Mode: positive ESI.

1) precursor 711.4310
67.0550   3, 69.0342   2, 81.0703   4, 85.0289   5 [C4H5O2+], 87.0080   2, 95.0857   2, 97.0286   2, 109.1015   4 [C8H13+], 119.0854   2, 137.0960   13 [C9H13O+], 165.0908   100 [C10H13O2+], 445.3661   3
Ion formula probably C38H63O12+. CE 27.5.

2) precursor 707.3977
55.0550   11 [C4H7+], 67.0548   19 [C5H7+], 79.0545   20 [C6H7+], 81.0704   11 [C6H9+], 85.0288   6 [C4H5O2+], 91.0547   14 [C7H7+], 93.0703   12 [C7H9+], 95.0859   13 [C7H11+], 105.0700   13 [C8H9+], 107.0857   6 [C8H11+], 119.0858   6 [C9H11+], 236.1497   11, 527.3707   12 [C31H52NaO5+], 707.3965   100 [precursor]
C36H60NaO12+; most likely C36H60O12 as [M+Na]+. No structure assigned. CE 27.5.

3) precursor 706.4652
60.0815   9 [C3H10N+], 71.0736   5, 86.0969   45 [C5H12N+], 98.9845   5 [H4O4P+], 104.1073   3, 124.9998   31 [C2H6O4P+], 184.0731   100 [C5H15NO4P+], 706.4641   11 [precursor]
Ion formula C36H69NO10P+; adduct and structure open. Class: Glycerophospholipids. CE 27.5.

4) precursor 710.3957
67.0549   41 [C5H7+], 79.0547   51 [C6H7+], 81.0704   37 [C6H9+], 85.0290   32 [C4H5O2+], 91.0546   52 [C7H7+], 93.0703   54 [C7H9+], 105.0702   57 [C8H9+], 107.0860   27 [C8H11+], 119.0857   50 [C9H11+], 121.1010   27 [C9H13+], 133.1010   45 [C10H13+], 147.1169   28 [C11H15+], 259.2054   53 [C18H27O+], 351.2523   100 [C21H35O4+]
C33H60NO15+; most likely C33H56O15 as [M+NH4]+. No structure assigned. CE 27.5.

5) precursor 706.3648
55.0550   46 [C4H7+], 57.0343   39 [C3H5O+], 67.0550   46 [C5H7+], 79.0548   51 [C6H7+], 81.0340   39 [C5H5O+], 81.0704   46 [C6H9+], 83.0497   33 [C5H7O+], 91.0546   46 [C7H7+], 93.0703   49 [C7H9+], 129.0546   41 [C6H9O3+], 163.1115   38 [C11H15O+], 283.1535   79 [C15H23O5+], 301.1641   63 [C15H25O6+], 509.2739   100 [C27H41O9+]
Tentatively the lipid MGDG 24:5;O5 (C33H52O15, [M+NH4]+). CE 27.5.

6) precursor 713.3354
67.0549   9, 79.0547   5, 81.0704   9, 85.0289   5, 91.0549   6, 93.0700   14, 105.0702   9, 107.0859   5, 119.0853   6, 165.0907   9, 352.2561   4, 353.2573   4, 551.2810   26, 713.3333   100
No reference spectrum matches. No formula scored well. Low-mass fragments fit 119.0853 C9H11+, 107.0859 C8H11+, 105.0702 C8H9+, 93.0700 C7H9+, 85.0289 C4H5O2+, 81.0704 C6H9+, 79.0547 C6H7+. CE 27.5.

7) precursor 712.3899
67.0550   56 [C5H7+], 79.0547   100 [C6H7+], 81.0340   39 [C5H5O+], 81.0705   50 [C6H9+], 85.0289   54 [C4H5O2+], 91.0546   75 [C7H7+], 93.0702   60 [C7H9+], 105.0702   86 [C8H9+], 129.0697   40 [C10H9+], 133.0647   35 [C9H9O+], 171.1164   31 [C13H15+], 281.1749   66 [C16H25O4+], 497.2916   48, 515.2997   47 [C30H43O7+]
C36H58NO13+; most likely C36H54O13 as [M+NH4]+. No structure assigned. CE 27.5.

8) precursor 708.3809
67.0549   22 [C5H7+], 69.0706   17 [C5H9+], 79.0548   19 [C6H7+], 81.0704   33 [C6H9+], 91.0546   27 [C7H7+], 93.0703   20 [C7H9+], 95.0859   16 [C7H11+], 105.0701   38 [C8H9+], 107.0495   13 [C7H7O+], 119.0857   20 [C9H11+], 131.0855   12 [C10H11+], 133.1011   23 [C10H13+], 275.1999   21 [C18H27O2+], 349.2368   100 [C21H33O4+]
Tentatively CCC=CCC1C(=O)C=CC1CCCCCCCC(=O)OC(CO)COC1OC(COC2OC(CO)C(O)C(O)C2O)C(O)C(O)C1O or a related isomer (C33H54O15, [M+NH4]+). CE 27.5.
Possible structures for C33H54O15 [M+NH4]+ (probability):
CCC=CCC1C(=O)C=CC1CCCCCCCC(=O)OC(CO)COC1OC(COC2OC(CO)C(O)C(O)C2O)C(O)C(O)C1O 5%
CCC=CCC1C(=O)C=CC1CCCCCCCC(=O)OCC(O)COC1OC(COC2OC(CO)C(O)C(O)C2O)C(O)C(O)C1O (in silico) 5%
something else 90%

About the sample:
Study organism: Alsophila spinulosa
Mass spectrometer: Q Exactive
Dataset: Reference metabolome of Alsophila spinulosa, several tissues, redundant spectra removed
